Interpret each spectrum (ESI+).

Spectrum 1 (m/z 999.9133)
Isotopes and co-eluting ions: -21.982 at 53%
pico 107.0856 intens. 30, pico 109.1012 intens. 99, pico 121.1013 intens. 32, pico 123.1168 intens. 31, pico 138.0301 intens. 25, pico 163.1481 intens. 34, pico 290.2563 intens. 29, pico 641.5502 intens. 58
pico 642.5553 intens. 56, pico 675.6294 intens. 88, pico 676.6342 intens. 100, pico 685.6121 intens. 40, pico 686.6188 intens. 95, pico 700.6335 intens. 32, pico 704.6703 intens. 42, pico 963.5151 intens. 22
Best ion formula, uncertain: C64H120NO6+. Observed at 21.6 min. CE 30.

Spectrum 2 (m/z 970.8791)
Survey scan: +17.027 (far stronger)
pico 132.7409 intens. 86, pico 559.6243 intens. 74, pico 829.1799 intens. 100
Best ion formula, uncertain: C62H116NO6+. This scan alone may not settle the call. Some main peaks are unassigned, so the spectrum may be mixed. Observed at 21.6 min. CE 30.

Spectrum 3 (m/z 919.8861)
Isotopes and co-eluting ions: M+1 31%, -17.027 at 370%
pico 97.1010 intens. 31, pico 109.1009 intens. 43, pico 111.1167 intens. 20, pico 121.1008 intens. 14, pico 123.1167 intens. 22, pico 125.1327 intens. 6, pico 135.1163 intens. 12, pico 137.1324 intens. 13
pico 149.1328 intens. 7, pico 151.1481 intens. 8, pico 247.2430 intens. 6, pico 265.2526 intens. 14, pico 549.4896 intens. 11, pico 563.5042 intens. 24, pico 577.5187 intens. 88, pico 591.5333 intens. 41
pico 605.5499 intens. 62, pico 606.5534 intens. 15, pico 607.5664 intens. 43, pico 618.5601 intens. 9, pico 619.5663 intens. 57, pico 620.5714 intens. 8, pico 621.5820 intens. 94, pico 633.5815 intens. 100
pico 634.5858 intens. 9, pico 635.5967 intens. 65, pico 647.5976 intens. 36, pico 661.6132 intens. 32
Best ion formula, uncertain: C59H116NO5+. Observed at 21.6 min. CE 30.

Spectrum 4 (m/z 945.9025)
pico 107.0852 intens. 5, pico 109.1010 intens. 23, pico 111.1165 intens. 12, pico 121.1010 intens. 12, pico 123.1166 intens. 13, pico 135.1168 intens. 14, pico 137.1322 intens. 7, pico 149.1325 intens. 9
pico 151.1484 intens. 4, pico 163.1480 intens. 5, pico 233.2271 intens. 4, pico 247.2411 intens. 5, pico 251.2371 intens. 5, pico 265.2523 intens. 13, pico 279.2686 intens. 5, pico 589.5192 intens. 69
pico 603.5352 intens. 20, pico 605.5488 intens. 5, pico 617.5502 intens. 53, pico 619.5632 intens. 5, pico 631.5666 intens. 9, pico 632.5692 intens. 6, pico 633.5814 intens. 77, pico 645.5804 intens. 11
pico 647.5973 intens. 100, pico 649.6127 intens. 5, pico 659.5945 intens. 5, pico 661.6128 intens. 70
Best ion formula, uncertain: C61H118NO5+. The spectrum may be mixed. Observed at 21.6 min. CE 30.

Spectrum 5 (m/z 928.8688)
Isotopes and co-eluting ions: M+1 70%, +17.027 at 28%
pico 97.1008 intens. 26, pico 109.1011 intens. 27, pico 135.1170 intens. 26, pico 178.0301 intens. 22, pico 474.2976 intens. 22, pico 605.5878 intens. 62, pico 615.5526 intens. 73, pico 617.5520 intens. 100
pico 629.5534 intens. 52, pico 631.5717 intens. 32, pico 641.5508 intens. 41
Best ion formula, uncertain: C60H114NO5+. This scan alone may not settle the call. Observed at 21.6 min. CE 30.

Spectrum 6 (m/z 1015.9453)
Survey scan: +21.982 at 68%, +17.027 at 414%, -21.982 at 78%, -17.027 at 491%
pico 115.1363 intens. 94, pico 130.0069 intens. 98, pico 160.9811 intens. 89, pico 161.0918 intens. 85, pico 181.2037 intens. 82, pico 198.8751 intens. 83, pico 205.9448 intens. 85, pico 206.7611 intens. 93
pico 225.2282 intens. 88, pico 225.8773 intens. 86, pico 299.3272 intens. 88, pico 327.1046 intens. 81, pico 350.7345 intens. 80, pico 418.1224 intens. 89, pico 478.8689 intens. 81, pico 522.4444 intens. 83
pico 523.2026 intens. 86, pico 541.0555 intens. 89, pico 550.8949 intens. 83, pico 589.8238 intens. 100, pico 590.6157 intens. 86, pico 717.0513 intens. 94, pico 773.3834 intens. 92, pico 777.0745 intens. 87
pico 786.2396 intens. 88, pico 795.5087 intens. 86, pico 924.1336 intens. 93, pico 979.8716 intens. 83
Best ion formula, uncertain: C65H124NO6+. The selected precursor is its M+1 isotope peak. Observed at 21.6 min. CE 30.

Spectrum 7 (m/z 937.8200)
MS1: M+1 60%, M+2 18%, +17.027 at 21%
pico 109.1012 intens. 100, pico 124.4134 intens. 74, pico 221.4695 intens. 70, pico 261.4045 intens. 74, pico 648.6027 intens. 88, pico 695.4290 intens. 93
Composition C59H110NaO6+; not identified further. Another ion of the same compound would help confirm this. Some main peaks are unassigned, so the spectrum may be mixed. Observed at 21.6 min. CE 30.

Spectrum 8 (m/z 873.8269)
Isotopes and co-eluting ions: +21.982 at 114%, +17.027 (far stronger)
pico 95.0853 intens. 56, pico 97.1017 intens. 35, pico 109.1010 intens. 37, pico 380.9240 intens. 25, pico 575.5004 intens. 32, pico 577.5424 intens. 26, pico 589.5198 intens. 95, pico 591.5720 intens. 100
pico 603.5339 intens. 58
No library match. No formula scored well. By mass alone: 109.1010 C8H13+, 95.0853 C7H11+. Observed at 21.6 min. CE 30.

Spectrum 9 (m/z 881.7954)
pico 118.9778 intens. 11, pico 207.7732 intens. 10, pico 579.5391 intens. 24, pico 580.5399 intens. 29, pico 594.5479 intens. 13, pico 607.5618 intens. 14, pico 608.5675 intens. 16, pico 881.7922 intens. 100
Best ion formula, uncertain: C56H106NaO5+. Another ion of the same compound would help confirm this. The spectrum may be mixed. Observed at 21.6 min. CE 30.

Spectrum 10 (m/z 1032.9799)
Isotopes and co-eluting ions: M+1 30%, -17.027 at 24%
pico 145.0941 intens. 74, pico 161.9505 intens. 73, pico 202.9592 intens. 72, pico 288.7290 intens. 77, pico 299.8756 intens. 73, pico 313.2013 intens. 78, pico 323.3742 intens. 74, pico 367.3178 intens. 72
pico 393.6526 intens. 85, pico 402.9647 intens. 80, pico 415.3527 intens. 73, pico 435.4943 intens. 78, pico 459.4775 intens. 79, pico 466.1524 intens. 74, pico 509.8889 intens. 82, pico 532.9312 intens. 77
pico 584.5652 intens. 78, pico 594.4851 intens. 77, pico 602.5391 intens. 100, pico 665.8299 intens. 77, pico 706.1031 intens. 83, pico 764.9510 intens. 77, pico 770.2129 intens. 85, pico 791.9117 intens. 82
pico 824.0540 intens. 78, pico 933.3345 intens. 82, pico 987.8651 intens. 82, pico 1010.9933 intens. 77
Best ion formula, uncertain: C66H128NO6+. The selected precursor is its M+2 isotope peak. Observed at 21.6 min. CE 30.

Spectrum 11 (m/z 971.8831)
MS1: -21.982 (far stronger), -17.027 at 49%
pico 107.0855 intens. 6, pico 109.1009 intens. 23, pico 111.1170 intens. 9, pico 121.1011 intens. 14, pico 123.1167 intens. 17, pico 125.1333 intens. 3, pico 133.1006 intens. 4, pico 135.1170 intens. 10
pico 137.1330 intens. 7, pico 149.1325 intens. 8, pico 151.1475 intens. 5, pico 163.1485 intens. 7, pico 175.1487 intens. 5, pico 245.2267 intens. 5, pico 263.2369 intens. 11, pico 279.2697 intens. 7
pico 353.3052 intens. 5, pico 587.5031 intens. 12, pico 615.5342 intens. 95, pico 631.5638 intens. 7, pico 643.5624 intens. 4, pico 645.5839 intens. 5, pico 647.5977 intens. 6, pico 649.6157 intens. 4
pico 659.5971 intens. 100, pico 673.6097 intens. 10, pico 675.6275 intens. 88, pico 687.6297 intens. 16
Best ion formula, uncertain: C62H116NO6+. Observed at 21.6 min. CE 30.

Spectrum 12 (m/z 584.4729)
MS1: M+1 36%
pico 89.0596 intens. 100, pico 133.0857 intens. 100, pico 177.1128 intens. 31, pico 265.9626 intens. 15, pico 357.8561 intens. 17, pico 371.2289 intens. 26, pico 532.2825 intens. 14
Ion C30H66NO9+, likely [M+NH4]+ of C30H62O9; structure open. This scan alone may not settle the call. Observed at 21.6 min. CE 30.
Chance of each structure for C30H62O9 [M+NH4]+: CCCCCCCCCCCCCCOCCOCCOCCOCCOCCOCCOCCOCCO, p=33%; CCCCCCCCOCCOCCOCCOCCOCCOCCOCCOCCOCCCCCC, p=4%; other, p=63%

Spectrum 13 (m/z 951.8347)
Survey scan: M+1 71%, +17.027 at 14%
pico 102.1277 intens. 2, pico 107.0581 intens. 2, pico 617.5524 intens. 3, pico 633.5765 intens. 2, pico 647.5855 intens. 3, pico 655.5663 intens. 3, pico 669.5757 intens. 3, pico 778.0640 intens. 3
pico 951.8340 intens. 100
Fragment formulas: 655.5663 C43H75O4+, 633.5765 C39H78NaO4+. Best ion formula, uncertain: C60H112NaO6+. Observed at 21.6 min. CE 30.

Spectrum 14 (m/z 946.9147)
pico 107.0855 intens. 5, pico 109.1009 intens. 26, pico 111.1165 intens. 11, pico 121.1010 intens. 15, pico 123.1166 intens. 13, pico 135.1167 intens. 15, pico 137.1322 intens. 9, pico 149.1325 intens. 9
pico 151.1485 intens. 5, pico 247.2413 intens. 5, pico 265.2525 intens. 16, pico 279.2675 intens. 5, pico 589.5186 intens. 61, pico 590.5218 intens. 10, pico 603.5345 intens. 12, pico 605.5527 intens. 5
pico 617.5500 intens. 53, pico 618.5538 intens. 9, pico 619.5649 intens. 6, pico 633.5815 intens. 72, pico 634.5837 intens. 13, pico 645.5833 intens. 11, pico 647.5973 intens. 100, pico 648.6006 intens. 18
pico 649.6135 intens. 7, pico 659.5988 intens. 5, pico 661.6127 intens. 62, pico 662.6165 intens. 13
Best ion formula, uncertain: C61H120NO5+. Another ion of the same compound would help confirm this. Observed at 21.6 min. CE 30.

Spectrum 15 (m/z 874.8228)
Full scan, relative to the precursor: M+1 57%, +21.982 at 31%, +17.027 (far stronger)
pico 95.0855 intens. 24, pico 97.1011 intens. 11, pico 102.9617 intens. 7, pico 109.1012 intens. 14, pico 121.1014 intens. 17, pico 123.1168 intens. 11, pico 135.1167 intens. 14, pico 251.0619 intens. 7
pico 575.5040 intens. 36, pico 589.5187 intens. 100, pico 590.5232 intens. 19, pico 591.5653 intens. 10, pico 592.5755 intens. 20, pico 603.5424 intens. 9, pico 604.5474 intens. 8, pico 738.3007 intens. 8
Best ion formula, uncertain: C56H108NO5+. Another ion of the same compound would help confirm this. Observed at 21.6 min. CE 30.

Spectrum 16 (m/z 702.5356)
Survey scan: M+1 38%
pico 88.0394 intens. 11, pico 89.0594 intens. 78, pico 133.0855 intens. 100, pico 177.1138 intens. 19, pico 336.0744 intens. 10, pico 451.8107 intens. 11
Main product ions: 133.0855 C6H13O3+, 89.0594 C4H9O2+. Ion C35H76NO12+, likely [M+NH4]+ of C35H72O12; structure open. Class: Organooxygen compounds. Observed at 21.6 min. CE 30.
Chance of each structure for C35H72O12 [M+NH4]+: CCCCCCCCCCCCCOCCOCCOCCOCCOCCOCCOCCOCCOCCOCCOCCO, p=46%; CC(C)CCCCCCCCCCOCCOCCOCCOCCOCCOCCOCCOCCOCCOCCOCCO, p=4%; other, p=50%

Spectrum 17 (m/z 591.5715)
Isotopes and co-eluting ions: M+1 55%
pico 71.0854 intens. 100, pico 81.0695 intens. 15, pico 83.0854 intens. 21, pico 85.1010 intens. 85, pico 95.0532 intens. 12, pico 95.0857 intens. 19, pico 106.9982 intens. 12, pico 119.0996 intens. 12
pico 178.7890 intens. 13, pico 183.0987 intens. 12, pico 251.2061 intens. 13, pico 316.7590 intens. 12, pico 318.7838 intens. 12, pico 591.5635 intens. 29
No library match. Candidate ion formulas, none certain: C39H75O3+ (53% of fragment height). Assuming C39H75O3+: peaks explained: 95.0857 C7H11+, 85.1010 C6H13+, 83.0854 C6H11+, 81.0695 C6H9+, 71.0854 C5H11+. Observed at 21.6 min. CE 30.

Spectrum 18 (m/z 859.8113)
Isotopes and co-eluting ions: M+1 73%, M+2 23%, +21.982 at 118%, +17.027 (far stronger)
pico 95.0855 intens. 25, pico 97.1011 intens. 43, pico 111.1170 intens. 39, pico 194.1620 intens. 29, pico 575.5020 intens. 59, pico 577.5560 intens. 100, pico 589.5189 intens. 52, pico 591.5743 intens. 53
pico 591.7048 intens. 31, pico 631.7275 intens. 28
Assigned ions: 577.5560 C38H73O3+, 575.5020 C37H67O4+. Best ion formula, uncertain: C56H107O5+. Observed at 21.6 min. CE 30.

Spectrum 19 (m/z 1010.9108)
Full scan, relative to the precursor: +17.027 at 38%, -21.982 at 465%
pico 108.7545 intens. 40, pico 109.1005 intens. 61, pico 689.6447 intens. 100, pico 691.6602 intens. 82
Peaks explained: 691.6602 C45H87O4+, 689.6447 C45H85O4+, 109.1005 C8H13+. Best ion formula, uncertain: C65H120NO6+. Observed at 21.6 min. CE 30.

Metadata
Organism or sample type: Caenorhabditis elegans
MS platform: Thermo Orbitrap ID-X Tribrid
Genotype: wild type
Time: day 1 adult
Material: whole worms (day 1 adults)
Medium: NGM plates with OP50, 51 mM NaCl
Method: positive mode lipidomics, C18
Sample metadata: sample source: C.Elegans tissue
Title: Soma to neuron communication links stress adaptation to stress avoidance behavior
